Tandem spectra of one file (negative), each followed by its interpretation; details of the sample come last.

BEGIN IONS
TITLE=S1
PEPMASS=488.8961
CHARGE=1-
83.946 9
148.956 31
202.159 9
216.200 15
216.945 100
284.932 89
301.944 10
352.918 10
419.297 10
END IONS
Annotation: Likely inorganic or metal-containing ion. (p = 0.80). Elutes at 14.5 min. Collision energy 25.

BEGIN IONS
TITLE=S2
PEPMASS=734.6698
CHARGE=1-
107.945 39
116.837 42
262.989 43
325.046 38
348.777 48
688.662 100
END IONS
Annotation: Best ion formula, uncertain: C46H88NO5-. Some main peaks are unassigned, so the spectrum may be mixed. Elutes at 15.5 min. Collision energy 25.

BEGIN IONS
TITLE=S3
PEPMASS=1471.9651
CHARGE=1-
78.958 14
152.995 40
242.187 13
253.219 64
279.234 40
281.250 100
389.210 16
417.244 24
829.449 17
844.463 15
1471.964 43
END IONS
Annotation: A weak lead: CL 74:10, C83H142O17P2, [M-H]-. This scan alone may not settle the call. (p = 0.53). Elutes at 16.3 min. Collision energy 25.
Annotated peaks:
  1471.964: precursor
  417.244: C28H33O3-
  389.210: C19H34O6P-
  281.250: C18H33O2-
  279.234: C18H31O2-

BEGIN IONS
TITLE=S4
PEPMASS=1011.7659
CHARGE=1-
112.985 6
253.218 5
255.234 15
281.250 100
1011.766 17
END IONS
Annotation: Likely formula C58H109O11P ([M-H]-, ion C58H108O11P-). (p = 0.95). Elutes at 15.0 min. Collision energy 25.
Structure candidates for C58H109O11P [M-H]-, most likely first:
  CCCCCCCCC=CCCCCCCCC(=O)OCC(COP(=O)(O)OCC(O)COC(=O)CCCCCCCCCCCCCCC)OC(=O)CCCCCCCC=CCCCCCCCC, p=0.16
  CCCCCCCCC=CCCCCCCCC(=O)OCC(COP(=O)(O)OCC(CO)OC(=O)CCCCCCCCCCCCCCC)OC(=O)CCCCCCCC=CCCCCCCCC, p=0.13
  other, p=0.71
Annotated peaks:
  1011.766: precursor
  281.250: C18H33O2-
  255.234: C16H31O2-
  253.218: C16H29O2-

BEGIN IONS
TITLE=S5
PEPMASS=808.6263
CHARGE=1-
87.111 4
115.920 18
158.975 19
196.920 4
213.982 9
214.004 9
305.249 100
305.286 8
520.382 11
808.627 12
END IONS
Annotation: Best ion formula, uncertain: C47H87NO7P-. This ion alone may not settle the call. (p = 0.79). Elutes at 14.4 min. Collision energy 25.
Annotated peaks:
  808.627: precursor
  305.286: C21H37O-
  305.249: C20H33O2-

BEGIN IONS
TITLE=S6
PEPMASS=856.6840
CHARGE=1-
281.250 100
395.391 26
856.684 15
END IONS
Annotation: Likely the lipid PE 44:1 (C49H96NO8P, [M-H]-). (p = 0.72). Elutes at 15.9 min. Collision energy 25.
Annotated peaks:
  856.684: precursor
  395.391: C26H51O2-
  281.250: C18H33O2-

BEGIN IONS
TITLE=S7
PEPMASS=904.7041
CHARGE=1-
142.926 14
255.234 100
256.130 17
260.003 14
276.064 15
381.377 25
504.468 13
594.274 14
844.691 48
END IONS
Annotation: Best ion formula, uncertain: C50H99NO10P-. Elutes at 15.2 min. Collision energy 25.

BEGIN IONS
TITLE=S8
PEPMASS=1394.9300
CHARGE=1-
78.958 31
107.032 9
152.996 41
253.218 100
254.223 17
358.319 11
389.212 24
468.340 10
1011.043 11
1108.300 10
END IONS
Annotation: A weak lead: CL 68:7, C77H136O17P2, [M-H]-. What was isolated is the M+1 isotope of that ion. (p = 0.54). Elutes at 15.4 min. Collision energy 25.

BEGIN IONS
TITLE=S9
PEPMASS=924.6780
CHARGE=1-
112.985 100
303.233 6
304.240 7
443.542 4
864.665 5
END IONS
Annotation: Best ion formula, uncertain: C50H95NNaO12-. This ion alone may not settle the call. Elutes at 13.4 min. Collision energy 25.

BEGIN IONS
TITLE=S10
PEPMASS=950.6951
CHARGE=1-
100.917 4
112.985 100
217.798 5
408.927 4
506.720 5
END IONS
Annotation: Likely the lipid HexCer 44:2;O2 (C50H95NO8, [M+CF3COO]-). This ion alone may not settle the call. (p = 0.88). Elutes at 14.1 min. Collision energy 25.
Annotated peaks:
  112.985: C2F3O2-

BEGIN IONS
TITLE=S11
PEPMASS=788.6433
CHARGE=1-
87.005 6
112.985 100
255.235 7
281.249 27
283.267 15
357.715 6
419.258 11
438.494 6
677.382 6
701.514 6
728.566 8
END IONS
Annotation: Best ion formula, uncertain: C46H85F3NO5-. This ion alone may not settle the call. Elutes at 15.0 min. Collision energy 25.

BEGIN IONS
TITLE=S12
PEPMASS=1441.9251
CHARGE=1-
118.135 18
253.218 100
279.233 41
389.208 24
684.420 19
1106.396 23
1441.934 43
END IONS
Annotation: Best ion formula, uncertain: C79H136NaO17P2-. This ion alone may not settle the call. (p = 0.83). Elutes at 15.5 min. Collision energy 25.
Annotated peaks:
  1441.934: precursor
  389.208: C17H35NaO6P-
  279.233: C18H31O2-
  253.218: C16H29O2-

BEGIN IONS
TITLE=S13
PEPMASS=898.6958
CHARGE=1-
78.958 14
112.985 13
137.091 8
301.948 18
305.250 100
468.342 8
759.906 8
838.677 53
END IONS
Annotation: A weak lead: PC O-42:3, C50H96NO7P, [M+HCOO]-. (p = 0.52). Elutes at 13.9 min. Collision energy 25.
Annotated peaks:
  305.250: C20H33O2-

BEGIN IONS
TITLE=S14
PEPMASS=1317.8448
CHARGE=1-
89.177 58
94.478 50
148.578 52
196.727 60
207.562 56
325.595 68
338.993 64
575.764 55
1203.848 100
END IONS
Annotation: Best ion formula, uncertain: C66H122N2NaO22-. This ion alone may not settle the call. Some main peaks are unassigned, so the spectrum may be mixed. Elutes at 14.3 min. Collision energy 25.

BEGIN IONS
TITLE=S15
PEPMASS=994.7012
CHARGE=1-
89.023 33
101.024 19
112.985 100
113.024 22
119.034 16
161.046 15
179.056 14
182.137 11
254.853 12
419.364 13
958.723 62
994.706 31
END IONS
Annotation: Best ion formula, uncertain: C53H101ClNO13-. This ion alone may not settle the call. Elutes at 13.3 min. Collision energy 25.

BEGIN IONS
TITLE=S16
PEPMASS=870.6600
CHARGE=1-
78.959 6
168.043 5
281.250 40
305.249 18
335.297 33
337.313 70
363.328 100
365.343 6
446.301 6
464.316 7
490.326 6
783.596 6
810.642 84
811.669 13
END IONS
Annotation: Likely formula C48H92NO7P ([M+HCOO]-, ion C49H93NO9P-). This scan alone may not settle the call. (p = 0.85). Elutes at 13.4 min. Collision energy 25.
Annotated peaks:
  810.642: C47H89NO7P- loss of C2H4O2
  464.316: C23H47NO6P-
  365.343: C24H45O2-
  363.328: C24H43O2-
  337.313: C22H41O2-
  335.297: C22H39O2-
  305.249: C20H33O2-
  281.250: C18H33O2-
  168.043: C4H11NO4P-
  78.959: O3P-

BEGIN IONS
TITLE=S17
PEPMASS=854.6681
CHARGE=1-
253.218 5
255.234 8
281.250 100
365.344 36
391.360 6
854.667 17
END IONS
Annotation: Likely formula C49H94NO8P ([M-H]-, ion C49H93NO8P-). (p = 0.97). Elutes at 13.7 min. Collision energy 25.
Structure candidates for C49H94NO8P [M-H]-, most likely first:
  CCCCCCCCC=CCCCCCCCCCCCCCC(=O)OCC(COP(=O)(O)OCCN(C)C)OC(=O)CCCCCCCC=CCCCCCCCC, p=0.08
  CCCCCCC=CCCCCCCCCCC(=O)OCC(COP(=O)(O)OCCN(C)C)OC(=O)CCCCCCCCCCCCCC=CCCCCCCCC, p=0.07
  other, p=0.85
Annotated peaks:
  854.667: precursor
  391.360: C26H47O2-
  365.344: C24H45O2-
  281.250: C18H33O2-
  255.234: C16H31O2-
  253.218: C16H29O2-

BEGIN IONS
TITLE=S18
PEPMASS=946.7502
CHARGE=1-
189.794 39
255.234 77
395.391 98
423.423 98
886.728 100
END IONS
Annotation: Best ion formula, uncertain: C53H105NO10P-. This scan alone may not settle the call. (p = 0.78). Elutes at 16.3 min. Collision energy 25.
Annotated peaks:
  886.728: C51H101NO8P- loss of C2H4O2
  423.423: C28H55O2-
  395.391: C26H51O2-
  255.234: C16H31O2-

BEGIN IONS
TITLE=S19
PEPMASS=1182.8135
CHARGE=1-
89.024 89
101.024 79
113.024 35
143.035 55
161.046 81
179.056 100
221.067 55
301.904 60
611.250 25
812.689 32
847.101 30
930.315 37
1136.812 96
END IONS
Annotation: [M+HCOO]- of C60H115NO18; a weak lead is iGb3Cer d18:0/24:0, CCCCCCCCCCCCCCCCCCCCCCCC(=O)NC(COC1OC(CO)C(OC2OC(CO)C(O)C(OC3OC(CO)C(O)C(O)C3O)C2O)C(O)C1O)C(O)CCCCCCCCCCCCCCC or something close to it. (p = 0.52). Elutes at 13.8 min. Collision energy 25.
Structure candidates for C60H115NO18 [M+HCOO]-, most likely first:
  Gb3Cer d18:0/24:0, CCCCCCCCCCCCCCCCCCCCCCCC(=O)NC(COC1OC(CO)C(OC2OC(CO)C(OC3OC(CO)C(O)C(O)C3O)C(O)C2O)C(O)C1O)C(O)CCCCCCCCCCCCCCC, p=0.15
  iGb3Cer d18:0/24:0, CCCCCCCCCCCCCCCCCCCCCCCC(=O)NC(COC1OC(CO)C(OC2OC(CO)C(O)C(OC3OC(CO)C(O)C(O)C3O)C2O)C(O)C1O)C(O)CCCCCCCCCCCCCCC, p=0.07
  CCCCCCCCCCCCCCCCCCCCCCCCC(=O)NC(COC1OC(CO)C(OC2OC(CO)C(OC3OC(CO)C(O)C(O)C3O)C(O)C2O)C(O)C1O)C(O)CCCCCCCCCCCCCC, p=0.03
  CCCCCCCCCCCCCCCCCCCCCC(=O)NC(COC1OC(CO)C(OC2OC(CO)C(OC3OC(CO)C(O)C(O)C3O)C(O)C2O)C(O)C1O)C(O)CCCCCCCCCCCCCCCCC, p=0.03
  CCCCCCCCCCCCCCCCCCCCCCCC(=O)NC(COC1OC(COC2OC(COC3OC(CO)C(O)C(O)C3O)C(O)C(O)C2O)C(O)C(O)C1O)C(O)CCCCCCCCCCCCCCC (in silico), p=0.03
  other, p=0.69
Annotated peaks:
  221.067: C8H13O7-
  179.056: C6H11O6-
  161.046: C6H9O5-
  143.035: C6H7O4-
  113.024: C5H5O3-
  101.024: C4H5O3-

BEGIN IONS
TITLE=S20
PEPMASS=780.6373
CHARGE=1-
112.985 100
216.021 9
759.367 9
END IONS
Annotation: Likely the lipid Cer 42:0;O3 (C42H85NO4, [M+CF3COO]-). This ion alone may not settle the call. (p = 0.89). Elutes at 14.6 min. Collision energy 25.
Annotated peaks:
  112.985: C2F3O2-

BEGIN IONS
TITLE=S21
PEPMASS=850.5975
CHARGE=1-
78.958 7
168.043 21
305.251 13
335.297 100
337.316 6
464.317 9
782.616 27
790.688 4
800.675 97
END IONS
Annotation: Likely the lipid PE O-40:3 (C45H86NO7P, [M-H+HCOONa]-). This ion alone may not settle the call. (p = 0.73). Elutes at 13.8 min. Collision energy 25.
Annotated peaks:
  335.297: C22H39O2-

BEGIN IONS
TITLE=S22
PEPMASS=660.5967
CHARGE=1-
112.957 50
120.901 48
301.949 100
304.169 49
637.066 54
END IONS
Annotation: Likely inorganic or metal-containing ion. (p = 0.65). Elutes at 13.6 min. Collision energy 25.

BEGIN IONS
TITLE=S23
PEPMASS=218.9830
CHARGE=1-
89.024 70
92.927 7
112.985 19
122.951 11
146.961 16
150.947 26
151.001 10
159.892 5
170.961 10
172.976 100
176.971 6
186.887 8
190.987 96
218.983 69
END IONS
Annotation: Likely inorganic or metal-containing ion. (p = 0.80). Elutes at 15.3 min. Collision energy 25.

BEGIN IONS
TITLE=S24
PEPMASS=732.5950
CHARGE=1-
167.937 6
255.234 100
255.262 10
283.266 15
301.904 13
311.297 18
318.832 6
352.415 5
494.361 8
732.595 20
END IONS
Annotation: Likely the lipid PE O-36:0 (C41H84NO7P, [M-H]-). (p = 0.89). Elutes at 13.8 min. Collision energy 25.
Annotated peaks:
  732.595: precursor
  311.297: C20H39O2-
  283.266: C18H35O2-
  255.234: C16H31O2-

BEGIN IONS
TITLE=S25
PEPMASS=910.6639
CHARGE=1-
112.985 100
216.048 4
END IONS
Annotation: Composition C49H93NNaO12-; not identified further. This ion alone may not settle the call. Elutes at 13.6 min. Collision energy 25.

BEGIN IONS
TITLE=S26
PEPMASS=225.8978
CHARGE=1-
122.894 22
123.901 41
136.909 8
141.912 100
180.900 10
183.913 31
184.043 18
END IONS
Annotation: Likely inorganic or metal-containing ion. (p = 0.80). Elutes at 15.8 min. Collision energy 25.

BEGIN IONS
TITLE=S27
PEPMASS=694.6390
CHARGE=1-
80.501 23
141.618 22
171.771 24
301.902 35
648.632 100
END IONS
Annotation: Composition C43H84NO5-; not identified further. This scan alone may not settle the call. Some main peaks are unassigned, so the spectrum may be mixed. Elutes at 15.7 min. Collision energy 25.

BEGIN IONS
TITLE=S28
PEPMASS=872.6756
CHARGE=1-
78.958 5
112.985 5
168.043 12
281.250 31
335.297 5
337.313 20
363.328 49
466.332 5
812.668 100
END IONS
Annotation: A weak lead: PC O-40:2, C48H94NO7P, [M+HCOO]-. (p = 0.65). Elutes at 13.5 min. Collision energy 25.
Annotated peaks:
  466.332: C23H49NO6P-
  363.328: C24H43O2-
  337.313: C22H41O2-
  335.297: C22H39O2-
  281.250: C18H33O2-
  168.043: C4H11NO4P-
  78.958: O3P-

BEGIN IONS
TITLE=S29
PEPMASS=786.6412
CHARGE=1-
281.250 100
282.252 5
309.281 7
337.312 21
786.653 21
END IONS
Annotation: Likely the lipid PE O-40:1 (C45H90NO7P, [M-H]-). (p = 0.71). Elutes at 14.8 min. Collision energy 25.
Annotated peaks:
  337.312: C22H41O2-
  309.281: C20H37O2-
  281.250: C18H33O2-

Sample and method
Organism: Homo sapiens
MS platform: ABI Sciex 6600 TripleTOF
Preparation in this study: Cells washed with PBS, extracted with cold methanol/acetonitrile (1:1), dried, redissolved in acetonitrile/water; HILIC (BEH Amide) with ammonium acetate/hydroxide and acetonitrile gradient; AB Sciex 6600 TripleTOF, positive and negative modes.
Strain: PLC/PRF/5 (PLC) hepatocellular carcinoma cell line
Material: Cultured cells
Genotype: circLARP2 knockout
Run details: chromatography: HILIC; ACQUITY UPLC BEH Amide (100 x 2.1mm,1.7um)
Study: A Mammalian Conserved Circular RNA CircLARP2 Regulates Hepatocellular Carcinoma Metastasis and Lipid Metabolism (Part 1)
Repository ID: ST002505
